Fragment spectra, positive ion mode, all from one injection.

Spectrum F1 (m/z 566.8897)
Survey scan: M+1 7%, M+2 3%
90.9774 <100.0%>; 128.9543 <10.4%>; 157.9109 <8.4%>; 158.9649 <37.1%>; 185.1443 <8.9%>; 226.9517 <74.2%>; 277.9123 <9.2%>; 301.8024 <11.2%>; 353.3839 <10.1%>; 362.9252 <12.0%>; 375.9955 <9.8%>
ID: Reads as inorganic or metal-containing ion. (p = 0.80). Observed at 765 s. Energy setting: 40.

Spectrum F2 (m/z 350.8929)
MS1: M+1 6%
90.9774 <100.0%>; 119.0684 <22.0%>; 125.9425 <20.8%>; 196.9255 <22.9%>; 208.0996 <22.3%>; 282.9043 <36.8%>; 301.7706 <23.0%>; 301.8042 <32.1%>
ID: Reads as inorganic or metal-containing ion. (p = 0.65). Observed at 779 s. Energy setting: 40.

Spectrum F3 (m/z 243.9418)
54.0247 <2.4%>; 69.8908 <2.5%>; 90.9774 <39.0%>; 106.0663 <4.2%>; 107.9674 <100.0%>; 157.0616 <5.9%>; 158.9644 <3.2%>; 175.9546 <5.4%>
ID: Reads as inorganic or metal-containing ion. (p = 0.80). Observed at 764 s. Energy setting: 40.

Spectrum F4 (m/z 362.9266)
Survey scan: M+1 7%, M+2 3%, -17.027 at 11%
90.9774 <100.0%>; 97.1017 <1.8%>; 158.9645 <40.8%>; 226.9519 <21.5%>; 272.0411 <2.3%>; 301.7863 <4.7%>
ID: Reads as inorganic or metal-containing ion. (p = 0.80). Observed at 764 s. Energy setting: 40.

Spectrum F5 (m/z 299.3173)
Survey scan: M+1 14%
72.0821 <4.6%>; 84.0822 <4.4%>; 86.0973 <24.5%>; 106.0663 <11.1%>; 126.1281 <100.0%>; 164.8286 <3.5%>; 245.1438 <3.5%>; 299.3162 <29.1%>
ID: Ranked ion formulas (unconfirmed): C17H39N4+, score 0.81. The first would be C17H38N4 as [M+H]+. If C17H39N4+: peaks explained: 126.1281 C8H16N+, 106.0663 C7H8N+, 86.0973 C5H12N+, 84.0822 C5H10N+, 72.0821 C4H10N+. Observed at 766 s. Energy setting: 40.

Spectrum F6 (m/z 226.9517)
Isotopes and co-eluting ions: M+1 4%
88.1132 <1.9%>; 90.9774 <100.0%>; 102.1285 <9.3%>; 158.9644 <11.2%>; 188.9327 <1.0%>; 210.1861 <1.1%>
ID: Likely salt cluster ion: C3HO4F3Na3+. (p = 0.97). Observed at 763 s. Energy setting: 40.

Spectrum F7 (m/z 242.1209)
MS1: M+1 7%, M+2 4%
86.0975 <1.4%>; 93.0577 <5.2%>; 106.0657 <68.9%> "C7H8N+ (loss of C5H12O2S)"; 126.1284 <1.1%>; 146.9082 <1.0%>; 168.0478 <3.0%>; 170.0640 <1.2%>; 182.0642 <2.1%>; 182.1165 <1.0%>; 186.0583 <2.1%>; 196.0790 <5.5%>; 198.0957 <1.3%>; 212.7905 <1.0%>; 214.0901 <4.7%> "C10H16NO2S+ (loss of C2H4)"; 242.1210 <100.0%> "C12H20NO2S+ (precursor)"
ID: Ion formula probably C12H20NO2S+. This scan alone may not settle the call. (p = 0.86). Observed at 765 s. Energy setting: 40.

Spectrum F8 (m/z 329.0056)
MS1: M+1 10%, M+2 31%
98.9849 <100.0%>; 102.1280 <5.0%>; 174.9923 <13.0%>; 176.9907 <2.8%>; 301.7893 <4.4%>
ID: Ion formula probably C9H19Cl3O4P+. What was isolated is the M+2 isotope of that ion. Observed at 766 s. Energy setting: 40.

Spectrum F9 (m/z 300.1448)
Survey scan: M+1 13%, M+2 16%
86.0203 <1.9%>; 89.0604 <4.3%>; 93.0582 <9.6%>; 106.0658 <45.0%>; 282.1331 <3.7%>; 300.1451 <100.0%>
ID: Ranked ion formulas (unconfirmed): C14H22NO6+, score 0.87. The first would be C14H21NO6 as [M+H]+. If C14H22NO6+: fragment formulas: 106.0658 C7H8N+, 89.0604 C4H9O2+. Observed at 826 s. Energy setting: 40.

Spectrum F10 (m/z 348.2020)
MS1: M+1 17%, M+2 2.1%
69.0344 <11.0%> "C4H5O+"; 78.0912 <2.2%>; 80.9486 <2.2%>; 113.0602 <100.0%> "C6H9O2+"; 160.1947 <2.2%>; 301.8044 <3.3%>
ID: [M+NH4]+ of C16H26O7; a weak lead is Tetraethylene glycol dimethacrylate, C=C(C)C(=O)OCCOCCOCCOCCOC(=O)C(=C)C or something close to it. Class: Carboxylic acids and derivatives. (p = 0.52). Observed at 813 s. Energy setting: 40.
Ranked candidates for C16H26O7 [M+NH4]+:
- Tetraethylene glycol dimethacrylate, C=C(C)C(=O)OCCOCCOCCOCCOC(=O)C(=C)C 0.32
- not listed 0.68

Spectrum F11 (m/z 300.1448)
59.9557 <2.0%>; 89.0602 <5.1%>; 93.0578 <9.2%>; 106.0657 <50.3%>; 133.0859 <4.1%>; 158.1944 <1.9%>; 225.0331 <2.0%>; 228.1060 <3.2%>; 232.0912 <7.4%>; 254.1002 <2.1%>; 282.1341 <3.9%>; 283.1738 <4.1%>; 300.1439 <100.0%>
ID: Ranked ion formulas (unconfirmed): C14H22NO6+, score 0.67. The first would be C14H21NO6 as [M+H]+. If C14H22NO6+: peaks explained: 133.0859 C6H13O3+, 106.0657 C7H8N+, 89.0602 C4H9O2+. Observed at 763 s. Energy setting: 40.

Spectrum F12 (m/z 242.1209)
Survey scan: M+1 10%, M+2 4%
51.0611 <2.9%>; 92.1160 <3.1%>; 93.0581 <3.8%>; 106.0658 <66.1%> "C7H8N+ (loss of C5H12O2S)"; 108.1269 <3.8%>; 168.0490 <4.0%> "C8H10NOS+ (loss of C4H10O)"; 214.0900 <4.1%> "C10H16NO2S+ (loss of C2H4)"; 242.1212 <100.0%> "C12H20NO2S+ (precursor)"
ID: Likely formula C12H19NO2S ([M+H]+, ion C12H20NO2S+). Class: Benzene and substituted derivatives. This scan alone may not settle the call. (p = 0.71). Observed at 827 s. Energy setting: 40.

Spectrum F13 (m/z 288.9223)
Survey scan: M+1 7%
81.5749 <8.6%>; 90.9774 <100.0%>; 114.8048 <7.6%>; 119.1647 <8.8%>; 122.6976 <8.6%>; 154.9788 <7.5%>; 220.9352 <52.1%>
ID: Reads as inorganic or metal-containing ion. This scan alone may not settle the call. (p = 0.78). Observed at 782 s. Energy setting: 40.

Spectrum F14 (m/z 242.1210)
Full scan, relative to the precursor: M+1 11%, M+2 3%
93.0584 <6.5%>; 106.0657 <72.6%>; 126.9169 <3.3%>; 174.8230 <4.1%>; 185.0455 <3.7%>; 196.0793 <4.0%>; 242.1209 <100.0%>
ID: Ranked ion formulas (unconfirmed): C12H20NO2S+, score 0.78. The first would be C12H19NO2S as [M+H]+. If C12H20NO2S+: fragment formulas: 196.0793 C10H14NOS+, 106.0657 C7H8N+. Observed at 793 s. Energy setting: 40.

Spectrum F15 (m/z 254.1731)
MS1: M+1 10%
94.9875 <7.0%>; 175.9187 <7.0%>; 194.1154 <100.0%> "C9H17NNaO2+ (loss of C3H8O)"; 208.1287 <6.9%>; 223.1212 <7.4%>; 245.8254 <7.3%>; 254.1738 <35.7%> "C12H25NNaO3+ (precursor)"
ID: Ion formula probably C12H25NNaO3+. This scan alone may not settle the call. (p = 0.77). Observed at 766 s. Energy setting: 40.

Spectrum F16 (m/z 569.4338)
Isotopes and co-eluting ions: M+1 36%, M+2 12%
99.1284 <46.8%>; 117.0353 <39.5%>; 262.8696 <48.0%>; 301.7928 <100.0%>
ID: Composition C35H62KO3+; not identified further. This ion alone may not settle the call. Much of the strong signal is not assigned to this ion. Observed at 764 s. Energy setting: 40.

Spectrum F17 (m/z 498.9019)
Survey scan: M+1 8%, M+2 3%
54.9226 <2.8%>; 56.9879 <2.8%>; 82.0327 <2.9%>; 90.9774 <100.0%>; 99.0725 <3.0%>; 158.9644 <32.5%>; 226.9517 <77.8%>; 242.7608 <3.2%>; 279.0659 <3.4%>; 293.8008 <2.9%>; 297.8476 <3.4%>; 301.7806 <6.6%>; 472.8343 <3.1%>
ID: Likely salt cluster ion: C7H3O10F6Na6+. (p = 0.96). Observed at 764 s. Energy setting: 40.

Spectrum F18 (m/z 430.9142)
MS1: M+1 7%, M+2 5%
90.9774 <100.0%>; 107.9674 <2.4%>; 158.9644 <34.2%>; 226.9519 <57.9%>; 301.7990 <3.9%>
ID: Likely salt cluster ion: C6H6O12Na7+. (p = 0.84). Observed at 764 s. Energy setting: 40.

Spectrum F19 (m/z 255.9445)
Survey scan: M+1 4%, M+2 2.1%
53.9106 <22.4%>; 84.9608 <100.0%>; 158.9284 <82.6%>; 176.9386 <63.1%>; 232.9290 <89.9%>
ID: Reads as inorganic or metal-containing ion. (p = 0.65). Observed at 785 s. Energy setting: 40.

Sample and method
Organism or sample type: Homo sapiens; Rickettsia parkeri
Instrument: Thermo Q Exactive HF hybrid Orbitrap
Material: A549 cells
Time: 4 days
Treatment: Rickettsia parkeri infection
Strain: A549
Data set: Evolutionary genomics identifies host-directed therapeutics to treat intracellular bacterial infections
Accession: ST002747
